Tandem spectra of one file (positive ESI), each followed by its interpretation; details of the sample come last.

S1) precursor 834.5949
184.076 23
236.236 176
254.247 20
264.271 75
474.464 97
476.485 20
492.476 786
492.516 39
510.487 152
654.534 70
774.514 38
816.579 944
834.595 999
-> Tentatively the lipid Hex2Cer 32:1;O2 (C44H83NO13, [M+H]+). Retention time: 5.2 min.
Peak formulas, by exact mass: 236.236: C16H30N+; 474.464: C32H60NO+; 492.476: C32H62NO2+; 492.516: C33H66NO+; 510.487: C32H64NO3+; 654.534: C38H72NO7+; 816.579: C44H82NO12+ loss of H2O; 834.595: C44H84NO13+ (precursor)

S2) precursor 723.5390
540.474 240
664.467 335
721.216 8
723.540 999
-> Tentatively the lipid SM 34:2;O2 (C39H77N2O6P, [M+Na]+). Retention time: 5.3 min.
Peak formulas, by exact mass: 664.467: C36H68NNaO6P+ loss of C3H9N; 723.540: C39H77N2NaO6P+ (precursor)

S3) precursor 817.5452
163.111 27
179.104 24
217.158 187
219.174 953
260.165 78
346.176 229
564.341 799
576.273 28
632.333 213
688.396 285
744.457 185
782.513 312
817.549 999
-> Ion C48H73N4O7+, likely [M+NH4]+ of C48H69N3O7; structure open. Likely class: Benzene and substituted derivatives. Retention time: 5.4 min.
Peak formulas, by exact mass: 219.174: C15H23O+; 260.165: C16H22NO2+; 346.176: C18H24N3O4+; 564.341: C33H46N3O5+; 632.333: C36H46N3O7+; 688.396: C40H54N3O7+; 744.457: C44H62N3O7+ loss of C4H11N; 782.513: C48H68N3O6+ loss of H2O + NH3; 817.549: C48H73N4O7+ (precursor)
Candidates for C48H69N3O7 [M+NH4]+, with the chance of each: CC(C)(C)c1cc(Cn2c(=O)n(Cc3cc(C(C)(C)C)c(O)c(C(C)(C)C)c3)c(=O)n(C(O)c3cc(C(C)(C)C)c(O)c(C(C)(C)C)c3)c2=O)cc(C(C)(C)C)c1O (in silico) 0.12; CC(C)(C)c1cc(Cn2c(=O)n(Cc3cc(C(C)(C)C)c(O)c(C(C)(C)C)c3)c(=O)n(Cc3cc(C(C)(C)C)c(O)c(C(C)(C)CO)c3)c2=O)cc(C(C)(C)C)c1O (in silico) 0.04; none of these 0.84

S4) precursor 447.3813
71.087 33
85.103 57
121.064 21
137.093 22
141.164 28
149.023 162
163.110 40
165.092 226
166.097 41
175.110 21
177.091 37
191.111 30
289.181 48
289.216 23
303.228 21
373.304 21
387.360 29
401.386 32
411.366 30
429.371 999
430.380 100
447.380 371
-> Tentatively Tocopherylquinone, CC1=C(C)C(=O)C(CCC(C)(O)CCCC(C)CCCC(C)CCCC(C)C)=C(C)C1=O or a related isomer (C29H50O3, [M+H]+). Retention time: 5.6 min.
Peak formulas, by exact mass: 165.092: C10H13O2+; 429.371: C29H49O2+ loss of H2O; 447.380: C29H51O3+ (precursor)
Candidates for C29H50O3 [M+H]+, with the chance of each: Tocopherylquinone, CC1=C(C)C(=O)C(CCC(C)(O)CCCC(C)CCCC(C)CCCC(C)C)=C(C)C1=O 0.56; Cc1c(O)c(C)c2c(c1CO)OC(C)(CCCC(C)CCCC(C)CCCC(C)C)CC2 0.08; Cc1c(C)c2c(c(C)c1O)CCC(C)(CCCC(C)CCCC(C)CCCC(C)(C)O)O2 0.07; 13-hydroxy-alpha-tocopherol, Cc1c(C)c2c(c(C)c1O)CCC(C)(CCCC(C)CCCC(C)CCCC(C)CO)O2 0.03; none of these 0.26

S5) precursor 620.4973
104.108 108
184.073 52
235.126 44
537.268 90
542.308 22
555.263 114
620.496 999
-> Ion formula probably C34H71NO6P+. A better scan would help confirm this. Retention time: 5.6 min.

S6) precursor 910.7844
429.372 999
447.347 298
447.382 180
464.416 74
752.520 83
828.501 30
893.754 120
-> Tentatively Tocopherylquinone, CC1=C(C)C(=O)C(CCC(C)(O)CCCC(C)CCCC(C)CCCC(C)C)=C(C)C1=O or a related isomer (C29H50O3, [2M+NH4]+). This ion alone may not settle the call. Retention time: 5.6 min.
Peak formulas, by exact mass: 429.372: C29H49O2+; 447.347: C28H47O4+; 447.382: C29H51O3+; 893.754: C58H101O6+ loss of NH3

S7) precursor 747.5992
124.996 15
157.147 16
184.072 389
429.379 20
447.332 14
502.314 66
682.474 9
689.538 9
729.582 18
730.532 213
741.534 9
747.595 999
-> Likely the lipid SM 36:1;O3 (C41H83N2O7P, [M+H]+). Retention time: 5.6 min.
Peak formulas, by exact mass: 184.072: C5H15NO4P+; 747.595: C41H84N2O7P+ (precursor)

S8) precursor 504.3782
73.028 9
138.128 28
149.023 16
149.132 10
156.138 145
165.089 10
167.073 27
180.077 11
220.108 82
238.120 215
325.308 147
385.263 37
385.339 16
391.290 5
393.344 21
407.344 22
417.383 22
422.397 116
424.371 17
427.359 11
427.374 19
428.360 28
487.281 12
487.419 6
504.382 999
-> Small ions: 138.128 C9H16N+. Ranked ion formulas (unconfirmed): C29H50N3O4+, score 0.18. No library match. Retention time: 5.7 min.

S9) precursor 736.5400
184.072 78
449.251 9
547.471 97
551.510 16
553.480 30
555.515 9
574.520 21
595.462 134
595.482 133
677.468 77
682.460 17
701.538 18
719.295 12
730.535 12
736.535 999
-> Mass differences fit C3H9N to 677.468. Ranked ion formulas (unconfirmed): C39H80NO7P2+, score 0.17. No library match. Retention time: 5.7 min.

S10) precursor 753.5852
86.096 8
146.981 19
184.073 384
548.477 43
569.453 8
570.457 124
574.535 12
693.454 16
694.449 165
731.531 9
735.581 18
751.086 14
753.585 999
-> Ion C43H82N2O6P+, likely [M+H]+ of C43H81N2O6P; structure open. Retention time: 5.7 min.
Peak formulas, by exact mass: 184.073: C5H15NO4P+; 548.477: C31H67NO4P+; 735.581: C43H80N2O5P+ loss of H2O; 753.585: C43H82N2O6P+ (precursor)

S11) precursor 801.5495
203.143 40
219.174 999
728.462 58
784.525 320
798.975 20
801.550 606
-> Tentatively Irganox 3114, CC(C)(C)c1cc(Cn2c(=O)n(Cc3cc(C(C)(C)C)c(O)c(C(C)(C)C)c3)c(=O)n(Cc3cc(C(C)(C)C)c(O)c(C(C)(C)C)c3)c2=O)cc(C(C)(C)C)c1O (C48H69N3O6, [M+NH4]+). Retention time: 5.7 min.
Peak formulas, by exact mass: 203.143: C14H19O+; 219.174: C15H23O+; 728.462: C44H62N3O6+ loss of C4H11N; 784.525: C48H70N3O6+ loss of NH3; 801.550: C48H73N4O6+ (precursor)
Candidates for C48H69N3O6 [M+NH4]+, with the chance of each: Irganox 3114, CC(C)(C)c1cc(Cn2c(=O)n(Cc3cc(C(C)(C)C)c(O)c(C(C)(C)C)c3)c(=O)n(Cc3cc(C(C)(C)C)c(O)c(C(C)(C)C)c3)c2=O)cc(C(C)(C)C)c1O 0.66; none of these 0.34

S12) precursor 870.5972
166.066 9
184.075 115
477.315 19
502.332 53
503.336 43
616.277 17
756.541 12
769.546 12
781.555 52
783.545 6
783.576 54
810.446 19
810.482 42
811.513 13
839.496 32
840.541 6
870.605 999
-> Ion formula probably C51H85NO8P+. Retention time: 5.8 min.

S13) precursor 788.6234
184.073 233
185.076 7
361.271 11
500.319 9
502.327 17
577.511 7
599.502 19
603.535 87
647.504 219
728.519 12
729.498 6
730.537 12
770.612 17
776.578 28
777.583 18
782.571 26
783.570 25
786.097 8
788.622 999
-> Likely the lipid SM 38:3;O3 (C43H83N2O7P, [M+NH4]+). A better scan would help confirm this. Retention time: 5.9 min.
Peak formulas, by exact mass: 502.327: C26H49NO6P+; 603.535: C39H71O4+; 647.504: C36H72O7P+; 770.612: C43H85N3O6P+ loss of H2O; 788.622: C43H87N3O7P+ (precursor)

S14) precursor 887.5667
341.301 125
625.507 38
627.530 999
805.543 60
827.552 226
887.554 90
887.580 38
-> Ion C47H84O13P+, likely [M+H]+ of C47H83O13P; structure open. Likely class: Glycerophospholipids. Retention time: 6.0 min.

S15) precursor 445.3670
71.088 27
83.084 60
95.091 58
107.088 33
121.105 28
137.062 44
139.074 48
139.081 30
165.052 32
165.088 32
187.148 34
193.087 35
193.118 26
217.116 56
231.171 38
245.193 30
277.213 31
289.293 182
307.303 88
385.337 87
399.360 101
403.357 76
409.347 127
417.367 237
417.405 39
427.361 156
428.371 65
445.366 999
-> Ion formula probably C29H49O3+. Retention time: 6.0 min.

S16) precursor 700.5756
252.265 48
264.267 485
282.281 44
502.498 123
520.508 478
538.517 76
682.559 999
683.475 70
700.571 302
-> Tentatively the lipid HexCer 34:1;O2 (C40H77NO8, [M+H]+). Retention time: 6.2 min.
Peak formulas, by exact mass: 264.267: C18H34N+; 282.281: C18H36NO+; 502.498: C34H64NO+; 520.508: C34H66NO2+; 538.517: C34H68NO3+; 682.559: C40H76NO7+ loss of H2O; 700.571: C40H78NO8+ (precursor)

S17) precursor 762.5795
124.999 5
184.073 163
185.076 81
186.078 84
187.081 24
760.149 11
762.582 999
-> Ion formula probably C43H82NNaO6P+. This ion alone may not settle the call. Retention time: 6.2 min.

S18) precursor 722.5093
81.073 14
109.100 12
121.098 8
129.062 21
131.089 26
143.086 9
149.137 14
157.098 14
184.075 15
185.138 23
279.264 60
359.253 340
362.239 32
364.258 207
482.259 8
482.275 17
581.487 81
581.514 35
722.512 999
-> Ion formula C41H73NO7P+; adduct and structure open. A better scan would help confirm this. Retention time: 6.4 min.

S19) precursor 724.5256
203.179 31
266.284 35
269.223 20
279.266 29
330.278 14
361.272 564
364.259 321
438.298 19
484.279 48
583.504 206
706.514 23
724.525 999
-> Tentatively the lipid PE O-36:5 (C41H74NO7P, [M+H]+). Retention time: 6.7 min.
Peak formulas, by exact mass: 203.179: C15H23+; 266.284: C18H36N+; 279.266: C19H35O+; 361.272: C23H37O3+; 364.259: C18H39NO4P+; 484.279: C25H43NO6P+; 706.514: C41H73NO6P+ loss of H2O; 724.525: C41H75NO7P+ (precursor)

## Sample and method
Organism: Homo sapiens
Study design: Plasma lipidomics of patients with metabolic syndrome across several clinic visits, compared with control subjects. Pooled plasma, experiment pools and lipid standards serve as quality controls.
Run details: clinical group: metabolic syndrome; time: visit 3; material: plasma
Dataset: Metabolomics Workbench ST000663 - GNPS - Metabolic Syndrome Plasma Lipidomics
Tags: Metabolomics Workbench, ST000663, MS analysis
